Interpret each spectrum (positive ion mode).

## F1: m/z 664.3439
- Dominant (above 50% of base peak): 184.0735 [C5H15NO4P+]; 361.2740 [C23H37O3+]
- Major (20-50%): 362.2767; 119.0857 [C9H11+]; 81.0699 [C6H9+]
- Minor (5-20%): 220.0370 [C7H11NO5P+]; 95.0855 [C7H11+]; 79.0543 [C6H7+]; 67.0546 [C5H7+]; 93.0701 [C7H9+]; 91.0544 [C7H7+]; 133.1028; 129.0565 [C9H7N+•]; 105.0709 [C8H9+]; 86.0972 [C5H12N+]; 203.1828; 122.0611 [C7H8NO+]; 104.1079 [C5H14NO+]; 107.0868; 121.1025; 269.2299; 69.0706 [C5H9+]; 109.1019 [C8H13+]; 131.0862 [C10H11+]; 117.0707 [C9H9+]
- Trace (below 5%): 152.0718 [C8H10NO2+]; 140.0719; 185.0800 [C9H13O4+]; 86.0606 [C4H8NO+]; 55.0549 [C4H7+]; 73.0292 [C3H5O2+]; 188.0943; 97.0655; 189.1672; 159.1180; 126.0225
Result: Ion C31H55NO12P+, likely [M+H]+ of C31H54NO12P; structure open. Observed at 295 s.
Possible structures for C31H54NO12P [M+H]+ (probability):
  CCCCCC=CCC=CCC=CCC=CCCCC(=O)OC(CO)COP(=O)(O)OCCNCC1(O)OCC(O)C(O)C1O (in silico), p=8%
  CCCCCC=CCC=CCC=CCC=CCCCC(=O)OCC(O)COP(=O)(O)OCCNCC1(O)OCC(O)C(O)C1O (in silico), p=3%
  not listed, p=89%

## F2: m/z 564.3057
- Dominant (above 50% of base peak): 104.1069 [C5H14NO+]; 184.0735
- Major (20-50%): 86.0965 [C5H12N+]
- Minor (5-20%): 505.2335 [C25H39NaO7P+ (C3H9N lost)]; 146.9838 [C4H4O4P+]; 506.2426
- Trace (below 5%): 105.1115; 564.3082 [C28H48NNaO7P+ precursor]; 60.0814; 69.0704; 125.0012; 546.6852; 202.1622; 253.7524; 361.1364
Result: Tentatively the lipid LPC 20:5 (C28H48NO7P, [M+Na]+). Observed at 295 s.

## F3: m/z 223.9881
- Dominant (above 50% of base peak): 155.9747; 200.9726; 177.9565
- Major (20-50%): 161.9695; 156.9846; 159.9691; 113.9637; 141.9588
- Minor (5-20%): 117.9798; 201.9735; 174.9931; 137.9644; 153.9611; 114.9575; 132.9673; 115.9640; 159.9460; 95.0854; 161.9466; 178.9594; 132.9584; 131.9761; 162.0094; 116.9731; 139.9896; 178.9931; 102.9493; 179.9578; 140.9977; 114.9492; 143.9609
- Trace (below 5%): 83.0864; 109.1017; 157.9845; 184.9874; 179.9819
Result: Likely inorganic or metal-containing ion. Observed at 295 s.

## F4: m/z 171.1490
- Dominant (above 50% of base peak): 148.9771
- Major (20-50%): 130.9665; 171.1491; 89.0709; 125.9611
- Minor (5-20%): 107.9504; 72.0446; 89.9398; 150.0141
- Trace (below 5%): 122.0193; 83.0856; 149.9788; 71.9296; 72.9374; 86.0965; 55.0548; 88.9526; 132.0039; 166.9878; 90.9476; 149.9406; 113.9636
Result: Tentative composition C9H19N2O+. Much of the strong signal is not assigned to this ion. Observed at 296 s.

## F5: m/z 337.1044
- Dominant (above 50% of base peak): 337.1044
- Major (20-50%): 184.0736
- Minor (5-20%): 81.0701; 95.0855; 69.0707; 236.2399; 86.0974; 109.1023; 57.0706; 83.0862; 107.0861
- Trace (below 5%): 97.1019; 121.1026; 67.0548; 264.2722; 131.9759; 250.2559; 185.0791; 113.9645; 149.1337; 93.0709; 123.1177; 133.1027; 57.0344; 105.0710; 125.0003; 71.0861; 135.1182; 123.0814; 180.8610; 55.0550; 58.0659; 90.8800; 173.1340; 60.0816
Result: Fragments with one fitting formula: 149.1337 C11H17+, 123.1177 C9H15+, 109.1023 C8H13+, 107.0861 C8H11+, 105.0710 C8H9+, 97.1019 C7H13+, 95.0855 C7H11+, 93.0709 C7H9+, 86.0974 C5H12N+, 83.0862 C6H11+, 81.0701 C6H9+, 69.0707 C5H9+, 67.0548 C5H7+, 57.0706 C4H9+, 57.0344 C3H5O+. No confident formula. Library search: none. Observed at 297 s.

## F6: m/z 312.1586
- Dominant (above 50% of base peak): 227.0701 [C14H11O3+ (C5H11N lost)]
- Major (20-50%): 112.0757 [C6H10NO+]; 169.0648 [C12H9O+]; 312.1579 [C19H22NO3+ precursor]
- Minor (5-20%): 69.0701 [C5H9+]; 228.0741; 141.0701 [C11H9+]; 199.0785; 197.0601 [C13H9O2+]; 131.0494 [C9H7O+]; 86.0972 [C5H12N+]; 268.1007; 293.2142; 277.2205; 227.0488; 113.9649; 113.0802; 73.0292 [C3H5O2+]; 95.0865 [C7H11+]; 295.2306; 170.0700; 84.0815 [C5H10N+ tetrahydropyridinium (piperidine type)]; 91.0550 [C7H7+ benzyl/tropylium]; 161.0618; 159.9709
- Trace (below 5%): 275.2045; 72.9379; 294.2169; 290.1078; 81.0704; 71.0861; 164.1086; 141.9596; 133.0873; 107.0863; 148.0883
Result: Likely Piperettine, O=C(C=CC=CC=Cc1ccc2c(c1)OCO2)N1CCCCC1 (C19H21NO3, [M+H]+). Observed at 297 s.
Possible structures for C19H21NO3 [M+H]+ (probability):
  Piperettine, O=C(C=CC=CC=Cc1ccc2c(c1)OCO2)N1CCCCC1, p=70%
  not listed, p=30%

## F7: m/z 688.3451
- Dominant (above 50% of base peak): 184.0735 [C5H15NO4P+]
- Major (20-50%): 385.2737; 86.0600 [C4H8NO+]; 140.0707 [C7H10NO2+]; 122.0602 [C7H8NO+]; 188.0918 [C8H14NO4+]; 152.0707 [C8H10NO2+]
- Minor (5-20%): 79.0543 [C6H7+]; 93.0699 [C7H9+]; 91.0542 [C7H7+]; 67.0545 [C5H7+]; 386.2771; 170.0811 [C8H12NO3+]; 86.0964 [C5H12N+]; 81.0699 [C6H9+]; 105.0698 [C8H9+]; 110.0600 [C6H8NO+]; 119.0855 [C9H11+]; 220.0368 [C7H11NO5P+]; 131.0857 [C10H11+]; 95.0855 [C7H11+]; 97.0286 [C5H5O2+]; 134.0600 [C8H8NO+]; 117.0698 [C9H9+]; 145.1012 [C11H13+]; 604.3030 [C32H47NO8P+ (CH8O4 lost)]; 107.0854 [C8H11+]; 58.0655 [C3H8N+]; 133.1015 [C10H13+]; 62.0604 [C2H8NO+]; 124.0758 [C7H10NO+]
- Trace (below 5%): 106.0653 [C7H8N+]; 143.0873; 125.0001 [C2H6O4P+]; 586.3047; 129.0715
Result: [M+H]+ of C33H54NO12P; a weak lead is CCC=CCC=CCC=CCC=CCC=CCC=CCCC(=O)OC(CO)COP(=O)(O)OCCNCC1(O)OCC(O)C(O)C1O or something close to it. This scan alone may not settle the call. Observed at 297 s.
Possible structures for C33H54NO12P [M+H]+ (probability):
  CCC=CCC=CCC=CCC=CCC=CCC=CCCC(=O)OCC(O)COP(=O)(O)OCCNCC1(O)OCC(O)C(O)C1O, p=26%
  CCC=CCC=CCC=CCC=CCC=CCC=CCCC(=O)OC(CO)COP(=O)(O)OCCNCC1(O)OCC(O)C(O)C1O, p=21%
  not listed, p=53%

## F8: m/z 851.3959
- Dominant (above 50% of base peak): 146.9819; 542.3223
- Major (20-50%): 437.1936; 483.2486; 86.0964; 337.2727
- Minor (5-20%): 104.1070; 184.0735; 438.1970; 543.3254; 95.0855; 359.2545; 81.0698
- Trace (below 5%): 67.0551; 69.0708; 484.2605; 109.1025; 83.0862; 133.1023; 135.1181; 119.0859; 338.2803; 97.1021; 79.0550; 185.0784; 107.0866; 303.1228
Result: Fragments with one fitting formula: 104.1070 C5H14NO+, 95.0855 C7H11+, 86.0964 C5H12N+, 81.0698 C6H9+. Commonly read as 104.1070 (choline), though other structures fit. No confident formula. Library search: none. Observed at 298 s.

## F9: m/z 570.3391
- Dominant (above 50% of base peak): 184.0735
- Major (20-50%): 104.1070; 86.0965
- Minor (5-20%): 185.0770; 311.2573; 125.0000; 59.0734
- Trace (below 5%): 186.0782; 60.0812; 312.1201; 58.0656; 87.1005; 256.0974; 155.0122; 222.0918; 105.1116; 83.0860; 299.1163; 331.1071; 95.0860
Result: Fragments with one fitting formula: 104.1070 C5H14NO+, 86.0965 C5H12N+. Commonly read as 104.1070 (choline), though other structures fit. Tentative formulas, best first: C31H49NNaO7+ (score 0.11, explains 88%). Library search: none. Observed at 298 s.

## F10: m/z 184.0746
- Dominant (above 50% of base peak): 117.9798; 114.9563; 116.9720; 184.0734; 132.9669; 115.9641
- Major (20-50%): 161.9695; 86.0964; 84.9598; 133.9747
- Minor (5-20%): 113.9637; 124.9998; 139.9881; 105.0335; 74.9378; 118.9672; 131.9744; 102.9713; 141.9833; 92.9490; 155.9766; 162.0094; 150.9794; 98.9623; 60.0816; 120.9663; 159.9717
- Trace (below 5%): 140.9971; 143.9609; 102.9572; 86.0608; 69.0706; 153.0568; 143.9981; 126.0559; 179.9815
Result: The ion is C5H15NO4P+. Much of the strong signal is not assigned to this ion. Observed at 299 s.

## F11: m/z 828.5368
- Dominant (above 50% of base peak): 146.9818; 86.0964 [C5H12N+]
- Major (20-50%): 184.0734 [C5H15NO4P+]; 542.3220 [C28H49NO7P+]; 483.2483 [C25H40O7P+]
- Minor (5-20%): 104.1069 [C5H14NO+]; 337.2724 [C21H37O3+]; 645.4821; 543.3235; 81.0699 [C6H9+]; 87.1005
- Trace (below 5%): 95.0864 [C7H11+]; 484.2597; 646.4978 [C39H69NO4P+]; 67.0550 [C5H7+]; 71.0737; 125.0012; 71.0862; 93.0708; 57.0706; 359.2611; 79.0548; 83.0858; 338.2772; 147.9861; 69.0706; 119.0869; 109.1019; 105.0708; 85.1018; 91.0548; 164.9945; 97.1019; 60.0817; 544.3367; 55.0548
Result: Ion C44H79NO11P+, likely [M+H]+ of C44H78NO11P; structure open. Class: Glycerophospholipids. This scan alone may not settle the call. Observed at 299 s.
Possible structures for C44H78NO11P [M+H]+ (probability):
  CCCCCC=CCC1C(=CC2OC2CCCC(=O)OC(COC(=O)CCCCCCCCCCCCCCC)COP(=O)([O-])OCC[N+](C)(C)C)C(=O)CC1O, p=37%
  CCCCCCCCCCCCCCCC(=O)OCC(COP(=O)([O-])OCC[N+](C)(C)C)OC(=O)CCCC=CCC1OC1C=C1C(=O)CC(O)C1CCCCC, p=4%
  CCCCCC=CCC1OC1C=C1C(=O)CC(O)C1CCCC(=O)OC(COC(=O)CCCCCCCCCCCCCCC)COP(=O)([O-])OCC[N+](C)(C)C, p=3%
  not listed, p=56%

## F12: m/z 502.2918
- Dominant (above 50% of base peak): 104.1069 [C5H14NO+]
- Major (20-50%): 445.2324 [C20H39NaO7P+ (C3H7N lost)]
- Minor (5-20%): 86.0964 [C5H12N+]; 146.9818 [C2H5NaO4P+]; 446.2357; 299.2571 [C18H35O3+]; 105.1102
- Trace (below 5%): 362.2762; 95.0855; 81.0699; 67.0544; 184.0736; 71.0859; 300.2596; 57.0703; 119.0856; 62.0604; 69.0703; 363.2816; 91.0542; 93.0699; 109.1010; 83.0855; 447.2392
Result: Probably LPE 18:1, C23H46NO7P, as [M+Na]+. Another ion of the same compound would help confirm this. Observed at 299 s.

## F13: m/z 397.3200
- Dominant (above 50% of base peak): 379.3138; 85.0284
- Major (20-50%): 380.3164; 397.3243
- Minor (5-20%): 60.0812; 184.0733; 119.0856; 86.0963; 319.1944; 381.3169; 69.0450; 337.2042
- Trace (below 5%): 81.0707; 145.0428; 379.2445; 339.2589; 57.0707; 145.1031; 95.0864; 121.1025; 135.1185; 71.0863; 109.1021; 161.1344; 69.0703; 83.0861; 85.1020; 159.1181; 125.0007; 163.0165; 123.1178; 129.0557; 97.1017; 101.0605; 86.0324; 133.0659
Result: Fragments with one fitting formula: 119.0856 C9H11+, 86.0963 C5H12N+, 85.0284 C4H5O2+, 69.0450 C3H5N2+, 60.0812 C3H10N+. Commonly read as 85.0284 (the acylcarnitine marker), though other structures fit. No confident formula. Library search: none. Observed at 300 s.

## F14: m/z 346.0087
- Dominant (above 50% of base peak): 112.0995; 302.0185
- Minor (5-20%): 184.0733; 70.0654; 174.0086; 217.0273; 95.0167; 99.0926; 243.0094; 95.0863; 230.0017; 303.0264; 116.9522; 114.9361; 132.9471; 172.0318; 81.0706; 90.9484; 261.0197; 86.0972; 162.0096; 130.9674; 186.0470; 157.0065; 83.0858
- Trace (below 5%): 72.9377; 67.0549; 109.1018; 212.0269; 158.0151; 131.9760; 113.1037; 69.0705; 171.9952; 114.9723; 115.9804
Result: Likely metal adduct ion. Observed at 300 s.

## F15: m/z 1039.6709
- Dominant (above 50% of base peak): 184.0733 [C5H15NO4P+]; 104.1068 [C5H14NO+]
- Minor (5-20%): 86.0964 [C5H12N+]; 520.3400; 124.9998 [C2H6O4P+]; 185.0768
- Trace (below 5%): 521.3430; 60.0811 [C3H10N+]; 105.1102; 502.3290
Result: Tentative composition C52H101N2O14P2+. Class: Glycerophospholipids. Observed at 300 s.

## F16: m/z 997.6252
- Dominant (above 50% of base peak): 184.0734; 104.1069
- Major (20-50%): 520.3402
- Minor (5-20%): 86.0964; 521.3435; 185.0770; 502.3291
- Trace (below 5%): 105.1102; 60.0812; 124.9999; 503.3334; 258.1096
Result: Fragments with one fitting formula: 104.1069 C5H14NO+, 86.0964 C5H12N+. Commonly read as 104.1069 (choline), though other structures fit. No confident formula. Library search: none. Observed at 300 s.

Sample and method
Species: Homo sapiens
Instrument: Q Exactive
Preparation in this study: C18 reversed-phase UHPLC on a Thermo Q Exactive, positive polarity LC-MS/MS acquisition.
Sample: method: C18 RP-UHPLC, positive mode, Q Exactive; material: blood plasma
Project: ONR HumanStudy
